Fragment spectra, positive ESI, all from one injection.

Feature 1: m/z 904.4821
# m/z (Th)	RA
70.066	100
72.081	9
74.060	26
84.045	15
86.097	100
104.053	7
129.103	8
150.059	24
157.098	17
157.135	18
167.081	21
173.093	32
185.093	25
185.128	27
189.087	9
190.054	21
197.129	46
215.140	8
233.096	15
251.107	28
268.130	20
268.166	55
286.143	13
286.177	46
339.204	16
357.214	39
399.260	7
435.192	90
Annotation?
Peaks explained: 185.128 C9H17N2O2+, 173.093 C7H13N2O3+, 150.059 C5H12NO2S+, 86.097 C5H12N+, 74.060 C3H8NO+, 70.066 C4H8N+. Ion C39H70N9O13S+, likely [M+H]+ of C39H69N9O13S; structure open. (p = 0.82). tR 262 s.

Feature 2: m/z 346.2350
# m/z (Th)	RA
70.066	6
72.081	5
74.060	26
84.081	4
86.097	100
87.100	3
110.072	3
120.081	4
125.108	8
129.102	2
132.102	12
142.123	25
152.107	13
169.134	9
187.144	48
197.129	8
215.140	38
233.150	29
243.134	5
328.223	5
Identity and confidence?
Main product ions: 187.144 C9H19N2O2+, 86.097 C5H12N+. Tentatively Thr-Leu-Ile, CCC(C)C(NC(=O)C(CC(C)C)NC(=O)C(N)C(C)O)C(=O)O or a related isomer (C16H31N3O5, [M+H]+). (p = 0.52). tR 247 s.
Structure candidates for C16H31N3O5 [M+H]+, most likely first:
Thr-Ile-Ile, CCC(C)C(NC(=O)C(NC(=O)C(N)C(C)O)C(C)CC)C(=O)O, p=0.13
Thr-Ile-Leu, CCC(C)C(NC(=O)C(N)C(C)O)C(=O)NC(CC(C)C)C(=O)O, p=0.07
Thr-Leu-Ile, CCC(C)C(NC(=O)C(CC(C)C)NC(=O)C(N)C(C)O)C(=O)O, p=0.05
not listed, p=0.75

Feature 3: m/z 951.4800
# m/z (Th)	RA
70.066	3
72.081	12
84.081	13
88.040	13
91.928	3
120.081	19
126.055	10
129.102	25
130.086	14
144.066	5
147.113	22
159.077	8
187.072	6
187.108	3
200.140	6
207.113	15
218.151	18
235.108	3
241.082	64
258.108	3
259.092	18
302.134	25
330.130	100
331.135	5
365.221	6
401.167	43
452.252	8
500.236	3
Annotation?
Low-mass fragments fit 147.113 C6H15N2O2+, 130.086 C6H12NO2+, 120.081 C8H10N+. No formula scored well. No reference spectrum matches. tR 250 s.

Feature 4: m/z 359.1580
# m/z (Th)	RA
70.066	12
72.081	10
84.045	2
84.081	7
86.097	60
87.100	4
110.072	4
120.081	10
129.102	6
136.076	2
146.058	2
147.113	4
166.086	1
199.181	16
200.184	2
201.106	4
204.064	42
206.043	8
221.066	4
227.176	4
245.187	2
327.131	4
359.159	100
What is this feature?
Fragment formulas: 204.064 C9H11NNaO3+, 86.097 C5H12N+, 70.066 C4H8N+. Ion C17H24N2NaO5+, likely [M+Na]+ of C17H24N2O5; structure open. (p = 0.76). tR 266 s.

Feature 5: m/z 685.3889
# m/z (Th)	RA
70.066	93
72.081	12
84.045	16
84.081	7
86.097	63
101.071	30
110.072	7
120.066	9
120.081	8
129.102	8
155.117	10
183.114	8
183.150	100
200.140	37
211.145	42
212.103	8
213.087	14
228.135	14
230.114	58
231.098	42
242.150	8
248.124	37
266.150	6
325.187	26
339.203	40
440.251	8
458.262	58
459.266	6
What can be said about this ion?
Assigned ions: 458.262 C20H36N5O7+, 230.114 C9H16N3O4+, 211.145 C11H19N2O2+, 183.150 C10H19N2O+, 86.097 C5H12N+, 70.066 C4H8N+. Tentative composition C30H53N8O10+. (p = 0.70). tR 242 s.

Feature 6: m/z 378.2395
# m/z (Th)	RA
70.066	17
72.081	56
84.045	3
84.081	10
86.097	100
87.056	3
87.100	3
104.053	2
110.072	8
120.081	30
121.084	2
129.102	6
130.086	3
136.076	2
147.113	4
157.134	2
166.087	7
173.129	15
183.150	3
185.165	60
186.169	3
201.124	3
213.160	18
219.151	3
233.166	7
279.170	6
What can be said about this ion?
Tentatively Val-Ile-Phe, CCC(C)C(NC(=O)C(N)C(C)C)C(=O)NC(Cc1ccccc1)C(=O)O or a related isomer (C20H31N3O4, [M+H]+). Class: Polypeptides. (p = 0.52). tR 260 s.
Structure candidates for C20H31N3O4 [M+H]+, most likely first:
Val-Leu-Phe, CC(C)CC(NC(=O)C(N)C(C)C)C(=O)NC(Cc1ccccc1)C(=O)O, p=0.19
Val-Ile-Phe, CCC(C)C(NC(=O)C(N)C(C)C)C(=O)NC(Cc1ccccc1)C(=O)O, p=0.08
not listed, p=0.73

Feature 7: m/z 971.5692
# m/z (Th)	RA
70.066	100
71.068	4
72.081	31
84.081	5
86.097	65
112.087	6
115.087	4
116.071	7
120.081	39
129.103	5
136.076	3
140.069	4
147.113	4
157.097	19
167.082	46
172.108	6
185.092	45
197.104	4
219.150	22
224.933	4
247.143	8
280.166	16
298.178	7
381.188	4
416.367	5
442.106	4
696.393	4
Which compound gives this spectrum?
Peaks explained: 185.092 C8H13N2O3+, 167.082 C8H11N2O2+, 120.081 C8H10N+, 86.097 C5H12N+, 72.081 C4H10N+, 70.066 C4H8N+. Tentative composition C46H75N12O11+. (p = 0.64). tR 266 s.

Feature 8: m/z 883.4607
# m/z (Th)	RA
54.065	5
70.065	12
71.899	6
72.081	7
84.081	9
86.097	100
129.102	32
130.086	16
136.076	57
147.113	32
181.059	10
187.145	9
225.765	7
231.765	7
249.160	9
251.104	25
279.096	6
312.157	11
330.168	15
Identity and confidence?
Low-mass fragments fit 147.113 C6H15N2O2+, 136.076 C8H10NO+, 86.097 C5H12N+. No formula scored well. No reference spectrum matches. tR 245 s.

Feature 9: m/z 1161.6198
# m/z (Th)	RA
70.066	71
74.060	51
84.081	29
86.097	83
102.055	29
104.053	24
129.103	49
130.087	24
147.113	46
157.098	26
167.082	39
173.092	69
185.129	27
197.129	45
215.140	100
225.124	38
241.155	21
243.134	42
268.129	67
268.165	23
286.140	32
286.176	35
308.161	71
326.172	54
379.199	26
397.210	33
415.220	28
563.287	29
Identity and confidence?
Fragment formulas: 215.140 C10H19N2O3+, 173.092 C7H13N2O3+, 147.113 C6H15N2O2+, 86.097 C5H12N+, 74.060 C3H8NO+, 70.066 C4H8N+. Tentative composition C50H89N12O17S+. (p = 0.53). tR 247 s.

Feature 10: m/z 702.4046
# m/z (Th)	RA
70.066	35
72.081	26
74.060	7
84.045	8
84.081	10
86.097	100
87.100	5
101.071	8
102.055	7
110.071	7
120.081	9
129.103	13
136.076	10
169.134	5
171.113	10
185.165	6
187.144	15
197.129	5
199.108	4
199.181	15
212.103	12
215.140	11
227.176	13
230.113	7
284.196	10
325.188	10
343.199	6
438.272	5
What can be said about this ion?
Tentative composition C31H56N7O11+. Another ion of the same compound would help confirm this. (p = 0.72). tR 255 s.

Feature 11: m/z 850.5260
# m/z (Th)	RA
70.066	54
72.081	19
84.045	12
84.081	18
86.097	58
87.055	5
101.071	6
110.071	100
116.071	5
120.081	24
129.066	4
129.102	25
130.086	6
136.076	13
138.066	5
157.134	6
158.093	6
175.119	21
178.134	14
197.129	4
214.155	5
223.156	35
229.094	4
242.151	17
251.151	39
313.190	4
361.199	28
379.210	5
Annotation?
Low-mass fragments fit 110.071 C5H8N3+, 86.097 C5H12N+, 70.066 C4H8N+. No formula scored well. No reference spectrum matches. tR 255 s.

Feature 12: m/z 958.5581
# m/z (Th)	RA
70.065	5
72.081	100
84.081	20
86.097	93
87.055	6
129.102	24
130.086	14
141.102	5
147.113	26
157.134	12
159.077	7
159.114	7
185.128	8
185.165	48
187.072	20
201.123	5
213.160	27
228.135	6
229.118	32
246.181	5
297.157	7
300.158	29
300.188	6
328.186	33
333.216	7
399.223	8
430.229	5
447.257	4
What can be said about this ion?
Assigned ions: 328.186 C15H26N3O5+, 300.158 C14H18N7O+, 229.118 C10H17N2O4+, 185.165 C10H21N2O+, 86.097 C5H12N+, 72.081 C4H10N+. Ion C42H76N11O14+, likely [M+H]+ of C42H75N11O14; structure open. Class: Carboxylic acids and derivatives. (p = 0.89). tR 244 s.

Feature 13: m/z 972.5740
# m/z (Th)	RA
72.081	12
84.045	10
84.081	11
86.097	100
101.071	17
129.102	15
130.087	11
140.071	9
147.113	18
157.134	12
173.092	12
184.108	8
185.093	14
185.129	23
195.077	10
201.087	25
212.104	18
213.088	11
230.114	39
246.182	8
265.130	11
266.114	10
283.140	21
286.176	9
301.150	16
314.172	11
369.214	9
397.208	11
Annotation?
Low-mass fragments fit 147.113 C6H15N2O2+, 101.071 C4H9N2O+, 86.097 C5H12N+. No formula scored well. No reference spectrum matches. tR 261 s.

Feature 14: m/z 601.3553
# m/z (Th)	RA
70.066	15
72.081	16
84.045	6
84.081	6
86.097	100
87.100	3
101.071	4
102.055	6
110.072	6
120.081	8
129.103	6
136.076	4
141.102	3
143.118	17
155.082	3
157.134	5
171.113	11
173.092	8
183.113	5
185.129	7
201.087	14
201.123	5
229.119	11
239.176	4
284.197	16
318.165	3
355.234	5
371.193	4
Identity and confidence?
Ranked ion formulas (unconfirmed): C27H49N6O9+ (100% of fragment height). The first would be C27H48N6O9 as [M+H]+. Under C27H49N6O9+: peaks explained: 143.118 C7H15N2O+, 86.097 C5H12N+. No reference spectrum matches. tR 262 s.

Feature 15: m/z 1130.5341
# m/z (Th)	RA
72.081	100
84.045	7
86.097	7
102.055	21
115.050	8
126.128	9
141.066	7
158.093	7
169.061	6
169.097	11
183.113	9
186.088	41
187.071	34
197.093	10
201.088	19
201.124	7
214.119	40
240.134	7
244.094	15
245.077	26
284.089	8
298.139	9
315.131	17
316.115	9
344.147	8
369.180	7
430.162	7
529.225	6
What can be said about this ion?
Low-mass fragments fit 169.097 C8H13N2O2+, 102.055 C4H8NO2+, 72.081 C4H10N+. No formula scored well. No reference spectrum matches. tR 237 s.

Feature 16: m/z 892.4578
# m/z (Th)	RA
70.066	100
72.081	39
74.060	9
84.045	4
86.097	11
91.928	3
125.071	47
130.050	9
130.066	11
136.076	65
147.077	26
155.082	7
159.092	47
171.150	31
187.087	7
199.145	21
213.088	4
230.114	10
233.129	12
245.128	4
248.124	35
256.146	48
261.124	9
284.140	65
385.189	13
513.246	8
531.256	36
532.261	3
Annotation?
Main product ions: 284.140 C16H18N3O2+, 136.076 C8H10NO+, 125.071 C6H9N2O+, 70.066 C4H8N+. [M+H]+ of C44H61N9O11; probably CC(C)C(N)C(=O)NC(C(=O)NC(Cc1ccc(O)cc1)C(=O)N1CCCC1C(=O)NC(Cc1c[nH]c2ccccc12)C(=O)NC(C(=O)NC(CCC(N)=O)C(=O)O)C(C)O)C(C)C or a near isomer. (p = 0.77). tR 264 s.
Structure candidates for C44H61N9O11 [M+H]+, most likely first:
CC(C)C(N)C(=O)NC(C(=O)NC(Cc1ccc(O)cc1)C(=O)N1CCCC1C(=O)NC(Cc1c[nH]c2ccccc12)C(=O)NC(C(=O)NC(CCC(N)=O)C(=O)O)C(C)O)C(C)C, p=0.77
not listed, p=0.23

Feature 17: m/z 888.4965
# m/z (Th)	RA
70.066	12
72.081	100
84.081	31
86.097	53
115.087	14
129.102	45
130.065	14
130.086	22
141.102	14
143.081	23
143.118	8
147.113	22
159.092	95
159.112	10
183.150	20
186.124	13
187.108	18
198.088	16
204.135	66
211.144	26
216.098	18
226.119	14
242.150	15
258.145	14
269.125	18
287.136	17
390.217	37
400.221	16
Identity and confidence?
Peaks explained: 159.092 C10H11N2+, 72.081 C4H10N+. Tentative composition C41H66N11O11+. (p = 0.65). tR 239 s.

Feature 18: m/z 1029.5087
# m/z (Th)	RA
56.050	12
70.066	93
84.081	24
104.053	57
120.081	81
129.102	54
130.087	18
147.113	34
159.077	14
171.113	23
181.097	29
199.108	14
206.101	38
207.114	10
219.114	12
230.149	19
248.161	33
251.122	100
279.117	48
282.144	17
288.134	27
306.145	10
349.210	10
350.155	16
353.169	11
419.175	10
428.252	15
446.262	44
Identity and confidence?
Fragments: 147.113 C6H15N2O2+, 120.081 C8H10N+, 104.053 C4H10NS+, 70.066 C4H8N+. Tentative composition C48H73N10O13S+. (p = 0.72). tR 255 s.
Structure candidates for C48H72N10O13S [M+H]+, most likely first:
CSCCC(N)C(=O)NC(Cc1ccccc1)C(=O)NC(C)C(=O)NC(CO)C(=O)NC(Cc1ccccc1)C(=O)N1CCCC1C(=O)NC(C(=O)NC(C(=O)NC(CCCCN)C(=O)O)C(C)O)C(C)O (in silico), p=0.12
not listed, p=0.88

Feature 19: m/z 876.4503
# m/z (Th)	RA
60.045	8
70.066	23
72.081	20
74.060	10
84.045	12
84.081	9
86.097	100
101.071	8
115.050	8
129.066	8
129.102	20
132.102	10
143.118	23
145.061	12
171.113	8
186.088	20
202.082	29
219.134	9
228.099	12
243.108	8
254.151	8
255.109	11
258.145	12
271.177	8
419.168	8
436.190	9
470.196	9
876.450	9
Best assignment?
Low-mass fragments fit 143.118 C7H15N2O+, 86.097 C5H12N+, 70.066 C4H8N+. No formula scored well. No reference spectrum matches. tR 252 s.

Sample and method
Species: Mus musculus
Mass spectrometer: Q Exactive
Extract: methanol-water (1:1)
Method: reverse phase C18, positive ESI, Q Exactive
Material: caecum
Study: ABX 3D Mouse Plates 1-16
Tags: 3DMouse
